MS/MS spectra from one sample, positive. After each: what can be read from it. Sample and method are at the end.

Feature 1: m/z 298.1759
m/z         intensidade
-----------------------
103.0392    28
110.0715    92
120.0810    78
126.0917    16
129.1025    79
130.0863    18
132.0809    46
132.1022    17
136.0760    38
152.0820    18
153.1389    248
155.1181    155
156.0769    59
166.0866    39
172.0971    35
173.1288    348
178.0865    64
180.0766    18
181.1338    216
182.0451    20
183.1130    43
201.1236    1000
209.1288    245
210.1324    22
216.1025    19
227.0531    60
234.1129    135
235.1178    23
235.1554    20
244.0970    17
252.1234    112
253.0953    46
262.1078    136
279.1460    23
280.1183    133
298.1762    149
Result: Ion C14H24N3O4+, likely [M+H]+ of C14H23N3O4; structure open. Observed at 0.6 min.
Peak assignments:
- 110.0715 C5H8N3+
- 132.0809 C9H10N+
- 153.1389 C9H17N2+
- 155.1181 C8H15N2O+
- 156.0769 C6H10N3O2+
- 173.1288 C8H17N2O2+
- 178.0865 C10H12NO2+
- 181.1338 C10H17N2O+
- 183.1130 C9H15N2O2+
- 201.1236 C9H17N2O3+
- 209.1288 C11H17N2O2+
- 234.1129 C13H16NO3+
- 252.1234 C13H18NO4+
- 298.1762 C14H24N3O4+ (precursor)

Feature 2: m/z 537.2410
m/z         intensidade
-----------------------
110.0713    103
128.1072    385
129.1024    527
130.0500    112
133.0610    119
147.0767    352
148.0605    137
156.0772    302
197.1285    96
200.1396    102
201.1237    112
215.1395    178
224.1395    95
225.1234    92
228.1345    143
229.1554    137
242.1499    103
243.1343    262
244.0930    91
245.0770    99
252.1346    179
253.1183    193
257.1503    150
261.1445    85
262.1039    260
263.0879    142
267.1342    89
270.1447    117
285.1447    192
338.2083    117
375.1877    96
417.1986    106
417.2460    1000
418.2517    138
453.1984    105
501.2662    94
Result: Low-mass fragments fit 156.0772 C6H10N3O2+, 147.0767 C5H11N2O3+, 130.0500 C5H8NO3+, 128.1072 C7H14NO+, 110.0713 C5H8N3+. Candidate ion formulas, none certain: C21H37N4O12+, score 0.28. Observed at 0.7 min.

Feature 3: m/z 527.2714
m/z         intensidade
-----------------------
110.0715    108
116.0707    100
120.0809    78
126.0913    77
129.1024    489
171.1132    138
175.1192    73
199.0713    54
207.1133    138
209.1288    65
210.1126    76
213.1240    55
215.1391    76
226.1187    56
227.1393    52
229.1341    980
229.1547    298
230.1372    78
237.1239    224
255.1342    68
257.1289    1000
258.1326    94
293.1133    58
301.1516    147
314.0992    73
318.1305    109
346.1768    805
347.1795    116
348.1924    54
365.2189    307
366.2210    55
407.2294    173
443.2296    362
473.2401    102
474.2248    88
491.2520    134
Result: Losses from the precursor: 2 H2O to 491.2520, 3 H2O to 473.2401, C6H10O5 to 365.2189. Low-mass fragments fit 171.1132 C8H15N2O2+, 126.0913 C7H12NO+, 116.0707 C5H10NO2+, 110.0715 C5H8N3+. Candidate ion formulas, none certain: C24H39N4O9+, score 0.28. Observed at 0.9 min.

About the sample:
Source: Methylibium sp. CF468
Instrument: Q Exactive
Strain: Methylibium sp. CF468
Extract: methanol-water (1:1)
Material: culture supernatant
Method: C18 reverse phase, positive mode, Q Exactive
Medium: R2A
Data set: Populus trees 153 microbial isolates
